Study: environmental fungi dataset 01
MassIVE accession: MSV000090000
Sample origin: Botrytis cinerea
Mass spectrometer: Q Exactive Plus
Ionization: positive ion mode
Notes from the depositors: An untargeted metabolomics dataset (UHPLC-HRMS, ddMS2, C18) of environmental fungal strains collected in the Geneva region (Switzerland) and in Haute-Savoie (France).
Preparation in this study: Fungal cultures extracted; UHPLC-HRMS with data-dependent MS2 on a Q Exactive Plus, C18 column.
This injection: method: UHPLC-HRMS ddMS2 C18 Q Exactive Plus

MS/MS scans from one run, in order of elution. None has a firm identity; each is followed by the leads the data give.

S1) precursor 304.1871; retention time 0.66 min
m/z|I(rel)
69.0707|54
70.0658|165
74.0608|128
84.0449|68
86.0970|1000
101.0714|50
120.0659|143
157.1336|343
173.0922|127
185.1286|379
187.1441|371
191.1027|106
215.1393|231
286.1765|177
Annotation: Fragments with one fitting formula: 173.0922 C7H13N2O3+, 157.1336 C8H17N2O+, 120.0659 C4H10NO3+, 86.0970 C5H12N+, 84.0449 C4H6NO+. No confident formula. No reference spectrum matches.

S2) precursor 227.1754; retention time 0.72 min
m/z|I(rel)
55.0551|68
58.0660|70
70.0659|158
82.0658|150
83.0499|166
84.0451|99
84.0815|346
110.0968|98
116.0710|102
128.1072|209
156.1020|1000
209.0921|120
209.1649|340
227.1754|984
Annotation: Fragments with one fitting formula: 156.1020 C8H14NO2+, 128.1072 C7H14NO+, 116.0710 C5H10NO2+, 110.0968 C7H12N+, 84.0451 C4H6NO+. No confident formula. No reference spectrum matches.

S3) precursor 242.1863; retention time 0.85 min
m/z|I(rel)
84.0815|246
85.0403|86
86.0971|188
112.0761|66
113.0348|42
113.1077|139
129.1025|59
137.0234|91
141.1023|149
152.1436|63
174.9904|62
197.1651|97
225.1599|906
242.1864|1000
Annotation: Fragments with one fitting formula: 152.1436 C10H18N+, 141.1023 C7H13N2O+, 129.1025 C6H13N2O+, 113.1077 C6H13N2+, 112.0761 C6H10NO+, 85.0403 C3H5N2O+. No confident formula. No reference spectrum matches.

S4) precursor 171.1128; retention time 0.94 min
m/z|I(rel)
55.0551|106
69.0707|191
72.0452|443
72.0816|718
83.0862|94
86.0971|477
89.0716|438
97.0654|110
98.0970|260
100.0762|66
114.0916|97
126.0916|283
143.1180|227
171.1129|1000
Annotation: Fragments with one fitting formula: 143.1180 C7H15N2O+, 126.0916 C7H12NO+, 114.0916 C6H12NO+, 100.0762 C5H10NO+, 98.0970 C6H12N+, 97.0654 C6H9O+, 89.0716 C3H9N2O+, 86.0971 C5H12N+, 83.0862 C6H11+. No confident formula. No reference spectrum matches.

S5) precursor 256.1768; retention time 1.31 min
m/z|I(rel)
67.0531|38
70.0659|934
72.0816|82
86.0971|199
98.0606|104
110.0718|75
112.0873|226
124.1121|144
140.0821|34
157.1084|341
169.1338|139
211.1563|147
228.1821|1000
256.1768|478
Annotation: Fragments with one fitting formula: 169.1338 C9H17N2O+, 157.1084 C6H13N4O+, 124.1121 C8H14N+, 112.0873 C5H10N3+, 110.0718 C5H8N3+. No confident formula. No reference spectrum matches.

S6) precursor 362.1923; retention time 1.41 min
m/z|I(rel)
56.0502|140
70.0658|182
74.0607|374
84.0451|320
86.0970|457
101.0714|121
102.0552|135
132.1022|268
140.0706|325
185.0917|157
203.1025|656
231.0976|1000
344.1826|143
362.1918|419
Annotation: Fragments with one fitting formula: 140.0706 C7H10NO2+, 132.1022 C6H14NO2+, 102.0552 C4H8NO2+, 101.0714 C4H9N2O+, 86.0970 C5H12N+, 70.0658 C4H8N+. No confident formula. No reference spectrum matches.

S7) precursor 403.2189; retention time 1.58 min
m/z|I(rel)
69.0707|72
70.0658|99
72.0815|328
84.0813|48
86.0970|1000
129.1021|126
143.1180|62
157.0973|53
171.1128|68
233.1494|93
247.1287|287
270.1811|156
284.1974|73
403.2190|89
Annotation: Fragments with one fitting formula: 171.1128 C8H15N2O2+, 157.0973 C7H13N2O2+, 143.1180 C7H15N2O+, 129.1021 C6H13N2O+, 86.0970 C5H12N+. No confident formula. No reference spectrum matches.

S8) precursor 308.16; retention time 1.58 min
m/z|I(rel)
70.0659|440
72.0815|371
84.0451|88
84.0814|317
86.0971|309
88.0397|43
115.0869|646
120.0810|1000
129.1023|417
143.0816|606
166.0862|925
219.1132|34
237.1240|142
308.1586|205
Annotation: Fragments with one fitting formula: 143.0816 C6H11N2O2+, 129.1023 C6H13N2O+, 120.0810 C8H10N+, 115.0869 C5H11N2O+, 86.0971 C5H12N+, 84.0814 C5H10N+. No confident formula. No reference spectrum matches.

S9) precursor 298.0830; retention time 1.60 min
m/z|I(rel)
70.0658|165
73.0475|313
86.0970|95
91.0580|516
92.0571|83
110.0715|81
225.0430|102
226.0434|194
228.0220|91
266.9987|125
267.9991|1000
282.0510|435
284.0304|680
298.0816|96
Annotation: Fragments with one fitting formula: 110.0715 C5H8N3+, 86.0970 C5H12N+. No confident formula. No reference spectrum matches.

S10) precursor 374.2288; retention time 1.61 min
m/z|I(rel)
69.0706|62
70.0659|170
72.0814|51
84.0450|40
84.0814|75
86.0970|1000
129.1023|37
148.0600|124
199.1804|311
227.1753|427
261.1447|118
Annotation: Fragments with one fitting formula: 86.0970 C5H12N+, 84.0814 C5H10N+, 72.0814 C4H10N+. No confident formula. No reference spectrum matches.

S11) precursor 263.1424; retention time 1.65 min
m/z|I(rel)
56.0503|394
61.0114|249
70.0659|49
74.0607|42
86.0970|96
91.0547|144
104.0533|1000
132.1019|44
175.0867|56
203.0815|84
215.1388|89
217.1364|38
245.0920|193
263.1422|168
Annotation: Fragments with one fitting formula: 91.0547 C7H7+, 86.0970 C5H12N+. No confident formula. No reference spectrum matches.

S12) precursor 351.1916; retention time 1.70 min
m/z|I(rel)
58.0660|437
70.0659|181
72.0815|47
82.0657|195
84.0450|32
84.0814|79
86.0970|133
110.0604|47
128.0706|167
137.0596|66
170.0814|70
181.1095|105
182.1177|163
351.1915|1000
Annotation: Fragments with one fitting formula: 170.0814 C8H12NO3+, 128.0706 C6H10NO2+, 110.0604 C6H8NO+, 86.0970 C5H12N+, 84.0814 C5H10N+, 84.0450 C4H6NO+, 82.0657 C5H8N+. No confident formula. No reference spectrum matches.

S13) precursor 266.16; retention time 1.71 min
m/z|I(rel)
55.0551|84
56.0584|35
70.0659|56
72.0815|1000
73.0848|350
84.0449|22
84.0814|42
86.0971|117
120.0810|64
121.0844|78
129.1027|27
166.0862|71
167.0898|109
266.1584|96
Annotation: Fragments with one fitting formula: 86.0971 C5H12N+. No confident formula. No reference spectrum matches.

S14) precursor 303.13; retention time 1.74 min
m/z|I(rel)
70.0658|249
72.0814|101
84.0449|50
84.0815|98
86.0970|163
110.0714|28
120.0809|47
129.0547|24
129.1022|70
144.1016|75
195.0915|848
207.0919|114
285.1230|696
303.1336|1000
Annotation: Fragments with one fitting formula: 129.1022 C6H13N2O+, 120.0809 C8H10N+, 86.0970 C5H12N+, 84.0449 C4H6NO+, 72.0814 C4H10N+. No confident formula. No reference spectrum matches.

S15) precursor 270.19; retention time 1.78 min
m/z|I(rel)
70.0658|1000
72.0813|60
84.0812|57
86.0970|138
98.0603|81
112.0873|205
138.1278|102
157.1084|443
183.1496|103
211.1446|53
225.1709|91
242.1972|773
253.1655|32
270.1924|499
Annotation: Fragments with one fitting formula: 138.1278 C9H16N+, 98.0603 C5H8NO+, 86.0970 C5H12N+, 84.0812 C5H10N+, 72.0813 C4H10N+. No confident formula. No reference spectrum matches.
